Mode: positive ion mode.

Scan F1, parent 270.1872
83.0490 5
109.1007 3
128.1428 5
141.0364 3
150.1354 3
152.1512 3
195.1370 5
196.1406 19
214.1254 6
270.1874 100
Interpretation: Neutral losses: C4H8 to 214.1254. By mass alone: 128.1428 C8H18N+, 109.1007 C8H13+, 83.0490 C5H7O+. Retention 586 s.

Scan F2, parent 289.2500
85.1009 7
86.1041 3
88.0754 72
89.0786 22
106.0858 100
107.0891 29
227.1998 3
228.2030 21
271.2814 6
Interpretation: By mass alone: 106.0858 C4H12NO2+, 88.0754 C4H10NO+, 85.1009 C6H13+. Retention 552 s.

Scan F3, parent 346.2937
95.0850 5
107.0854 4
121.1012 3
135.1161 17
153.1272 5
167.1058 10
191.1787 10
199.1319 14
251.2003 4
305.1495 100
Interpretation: Ion formula C19H40NO4+; adduct and structure open. A better scan would help confirm this. Much of the strong signal is not assigned to this ion. Retention 579 s.

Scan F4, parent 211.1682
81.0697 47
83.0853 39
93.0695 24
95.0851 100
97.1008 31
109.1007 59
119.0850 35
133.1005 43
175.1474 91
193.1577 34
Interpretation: Neutral losses: H2O to 193.1577, 2 H2O to 175.1474. Probably FA 13:1;O, C13H24O3, as [M+H-H2O]+. Estimated probability 0.72. Retention 559 s.

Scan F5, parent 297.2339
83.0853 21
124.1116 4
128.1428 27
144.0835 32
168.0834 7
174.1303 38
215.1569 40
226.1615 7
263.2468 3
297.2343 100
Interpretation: By mass alone: 128.1428 C8H18N+, 124.1116 C8H14N+, 83.0853 C6H11+. Ranked ion formulas (unconfirmed): C17H33N2S+ (98% of fragment height). Retention 562 s.

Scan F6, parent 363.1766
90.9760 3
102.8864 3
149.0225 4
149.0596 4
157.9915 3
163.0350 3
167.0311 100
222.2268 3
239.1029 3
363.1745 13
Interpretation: Ion formula probably C18H28NaO6+. Estimated probability 0.86. Retention 595 s.
Ranked candidates for C18H28O6 [M+Na]+: [3-(1,1-diethoxyheptyl)-2-hydroxyphenyl] hydrogen carbonate, CCCCCCC(OCC)(OCC)c1cccc(OC(=O)O)c1O, p=0.07 | OC1C(C2COC3(CCCCC3)O2)OC2OC3(CCCCC3)OC21, p=0.03 | something else, p=0.90

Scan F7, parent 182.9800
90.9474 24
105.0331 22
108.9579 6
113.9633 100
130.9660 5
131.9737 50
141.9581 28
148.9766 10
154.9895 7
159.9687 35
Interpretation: Likely inorganic or metal-containing ion. Estimated probability 0.80. Retention 593 s.

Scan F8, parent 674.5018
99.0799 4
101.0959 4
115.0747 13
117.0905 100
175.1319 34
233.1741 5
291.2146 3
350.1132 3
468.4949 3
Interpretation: Likely PPG (11), CC(O)COC(C)COC(C)COC(C)COC(C)COC(C)COC(C)COC(C)COC(C)COC(C)COC(C)CO (C33H68O12, [M+NH4]+). Likely class: Organooxygen compounds. Estimated probability 0.71. Retention 570 s.
Ranked candidates for C33H68O12 [M+NH4]+: PPG (11), CC(O)COC(C)COC(C)COC(C)COC(C)COC(C)COC(C)COC(C)COC(C)COC(C)COC(C)CO, p=0.71 | something else, p=0.29

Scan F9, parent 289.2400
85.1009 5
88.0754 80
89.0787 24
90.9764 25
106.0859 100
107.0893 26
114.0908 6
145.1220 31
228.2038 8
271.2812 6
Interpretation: By mass alone: 88.0754 C4H10NO+. Retention 557 s.

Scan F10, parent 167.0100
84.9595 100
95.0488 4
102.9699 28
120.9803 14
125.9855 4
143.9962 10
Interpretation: Probably not a sample metabolite as such: calcium adduct ion, CaC3H8N2O2Na+. Estimated probability 0.86. Retention 584 s.

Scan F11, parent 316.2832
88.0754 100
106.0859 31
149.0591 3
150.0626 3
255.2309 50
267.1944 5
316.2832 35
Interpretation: [M+H]+ of C18H37NO3; probably N,N-bis(2-hydroxyethyl)tetradecanamide, CCCCCCCCCCCCCC(=O)N(CCO)CCO or a near isomer. Likely class: Fatty Acyls. Estimated probability 0.72. Retention 595 s.
Ranked candidates for C18H37NO3 [M+H]+: N,N-bis(2-hydroxyethyl)tetradecanamide, CCCCCCCCCCCCCC(=O)N(CCO)CCO, p=0.72 | something else, p=0.28

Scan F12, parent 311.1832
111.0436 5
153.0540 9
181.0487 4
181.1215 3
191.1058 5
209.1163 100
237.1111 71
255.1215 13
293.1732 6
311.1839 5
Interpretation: Neutral losses: C4H8 to 255.1215. Ion formula probably C17H27O5+. Estimated probability 0.83. Retention 551 s.

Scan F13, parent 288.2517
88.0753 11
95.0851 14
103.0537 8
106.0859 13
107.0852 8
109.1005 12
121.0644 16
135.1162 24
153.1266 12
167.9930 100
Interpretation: Ion formula C16H34NO3+; adduct and structure open. A better scan would help confirm this. Estimated probability 0.92. Retention 576 s.
Ranked candidates for C16H33NO3 [M+H]+: Lauryl diethanolamide, CCCCCCCCCCCC(=O)N(CCO)CCO, p=0.10 | something else, p=0.90

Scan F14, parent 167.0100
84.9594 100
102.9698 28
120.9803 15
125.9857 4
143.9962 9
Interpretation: Probably not a sample metabolite as such: calcium adduct ion, CaC3H8N2O2Na+. Estimated probability 0.86. Retention 545 s.

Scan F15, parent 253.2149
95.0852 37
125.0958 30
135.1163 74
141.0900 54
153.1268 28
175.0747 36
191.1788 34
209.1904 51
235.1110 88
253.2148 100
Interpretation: Ion formula probably C16H29O2+. Estimated probability 0.75. Retention 575 s.

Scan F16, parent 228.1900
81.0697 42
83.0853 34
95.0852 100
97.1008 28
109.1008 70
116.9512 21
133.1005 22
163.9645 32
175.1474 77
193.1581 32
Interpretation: Unassigned. Retention 595 s.

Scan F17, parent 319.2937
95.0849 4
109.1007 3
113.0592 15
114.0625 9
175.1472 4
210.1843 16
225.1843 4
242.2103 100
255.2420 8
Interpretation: By mass alone: 113.0592 C6H9O2+. Ranked ion formulas (unconfirmed): C17H39N2O3+ (73% of fragment height). Retention 560 s.

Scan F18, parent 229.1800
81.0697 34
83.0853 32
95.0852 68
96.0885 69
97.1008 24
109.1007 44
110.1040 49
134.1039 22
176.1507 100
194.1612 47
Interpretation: Ion C13H25O3+, likely [M+H]+ of C13H24O3; structure open. Much of the strong signal is not assigned to this ion. Retention 561 s.

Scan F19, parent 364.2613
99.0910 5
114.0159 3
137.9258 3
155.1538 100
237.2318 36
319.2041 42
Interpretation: Neutral losses: C2H7N to 319.2041. By mass alone: 155.1538 C9H19N2+. Retention 564 s.

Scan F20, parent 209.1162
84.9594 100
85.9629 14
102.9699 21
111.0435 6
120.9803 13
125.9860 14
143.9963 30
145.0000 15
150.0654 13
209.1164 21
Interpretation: Ion formula C12H17O3+; adduct and structure open. A better scan would help confirm this. Much of the strong signal is not assigned to this ion. Retention 553 s.

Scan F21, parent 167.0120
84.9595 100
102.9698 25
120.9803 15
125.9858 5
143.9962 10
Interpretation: Likely inorganic or metal-containing ion. Estimated probability 0.80. Retention 573 s.

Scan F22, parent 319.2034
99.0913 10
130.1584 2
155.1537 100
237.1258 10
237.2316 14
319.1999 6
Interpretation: By mass alone: 155.1537 C9H19N2+, 99.0913 C5H11N2+. Ranked ion formulas (unconfirmed): C15H31N2O3S+ (100% of fragment height). Retention 563 s.

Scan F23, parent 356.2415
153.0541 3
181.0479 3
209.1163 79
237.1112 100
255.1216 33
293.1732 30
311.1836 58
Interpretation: Neutral losses: C2H7N to 311.1836. Ion C19H34NO5+, likely [M+NH4]+ of C19H30O5; structure open. Estimated probability 0.87. Retention 553 s.

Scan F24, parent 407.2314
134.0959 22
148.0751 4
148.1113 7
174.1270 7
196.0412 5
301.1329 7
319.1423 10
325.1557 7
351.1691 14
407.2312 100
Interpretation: Neutral losses: C4H8 to 351.1691. Ion C25H31N2O3+, likely [M+H]+ of C25H30N2O3; structure open. Estimated probability 0.85. Retention 593 s.

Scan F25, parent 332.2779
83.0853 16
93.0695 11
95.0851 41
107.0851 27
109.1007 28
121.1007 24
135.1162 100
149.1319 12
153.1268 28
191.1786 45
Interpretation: Ion C18H38NO4+, likely [M+NH4]+ of C18H34O4; structure open. Estimated probability 0.89. Retention 575 s.
Ranked candidates for C18H34O4 [M+NH4]+: CC(C)CC(C)(C#CC(C)(CC(C)C)OCCO)OCCO, p=0.29 | something else, p=0.71

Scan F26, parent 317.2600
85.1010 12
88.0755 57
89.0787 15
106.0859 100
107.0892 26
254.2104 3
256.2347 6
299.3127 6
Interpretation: By mass alone: 106.0859 C4H12NO2+, 88.0755 C4H10NO+, 85.1010 C6H13+. Retention 598 s.

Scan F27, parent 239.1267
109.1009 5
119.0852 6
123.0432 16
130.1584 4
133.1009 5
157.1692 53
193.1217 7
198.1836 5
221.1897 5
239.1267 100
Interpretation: Neutral losses: CH2O2 to 193.1217. Ion formula probably C13H19O4+. Retention 585 s.

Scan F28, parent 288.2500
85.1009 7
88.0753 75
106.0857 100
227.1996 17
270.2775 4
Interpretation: By mass alone: 88.0753 C4H10NO+, 85.1009 C6H13+. Retention 551 s.

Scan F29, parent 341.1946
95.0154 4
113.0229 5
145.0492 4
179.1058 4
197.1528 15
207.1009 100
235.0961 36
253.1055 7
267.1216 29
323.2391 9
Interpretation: Ion C18H29O6+, likely [M+H]+ of C18H28O6; structure open. Estimated probability 0.90. Retention 595 s.

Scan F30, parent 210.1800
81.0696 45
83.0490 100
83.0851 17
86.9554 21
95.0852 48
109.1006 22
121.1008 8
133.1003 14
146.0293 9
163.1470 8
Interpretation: No confident match or formula. Retention 559 s.

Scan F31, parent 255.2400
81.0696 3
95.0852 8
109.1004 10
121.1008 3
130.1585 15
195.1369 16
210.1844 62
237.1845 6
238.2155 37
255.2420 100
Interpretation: By mass alone: 130.1585 C8H20N+. Retention 559 s.

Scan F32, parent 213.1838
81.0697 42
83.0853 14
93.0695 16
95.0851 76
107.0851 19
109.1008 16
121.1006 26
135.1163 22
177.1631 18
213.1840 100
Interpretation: Neutral losses: 2 H2O to 177.1631. Ion C13H25O2+, likely [M+H]+ of C13H24O2; structure open. Estimated probability 0.90. Retention 568 s.

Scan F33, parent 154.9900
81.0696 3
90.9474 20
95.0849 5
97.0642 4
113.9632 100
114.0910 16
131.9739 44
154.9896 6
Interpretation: Probably not a sample metabolite as such: iron adduct ion, FeC4H7N2O+. Estimated probability 0.92. Retention 591 s.

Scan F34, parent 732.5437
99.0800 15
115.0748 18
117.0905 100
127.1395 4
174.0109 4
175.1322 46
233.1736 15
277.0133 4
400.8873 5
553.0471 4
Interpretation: Likely PPG (12), CC(O)COC(C)COC(C)COC(C)COC(C)COC(C)COC(C)COC(C)COC(C)COC(C)COC(C)COC(C)CO (C36H74O13, [M+NH4]+). Likely class: Organooxygen compounds. Estimated probability 0.88. Retention 589 s.
Ranked candidates for C36H74O13 [M+NH4]+: PPG (12), CC(O)COC(C)COC(C)COC(C)COC(C)COC(C)COC(C)COC(C)COC(C)COC(C)COC(C)COC(C)CO, p=0.88 | something else, p=0.12

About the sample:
Source given for the study: environmental samples
Instrument: Q Exactive
Extract: solid phase extraction (PPL), methanol
Method: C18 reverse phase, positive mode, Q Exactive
Setting: Amazon rain-forest soil
Material: soil dissolved organic matter
Study: Soil DOM
Accession: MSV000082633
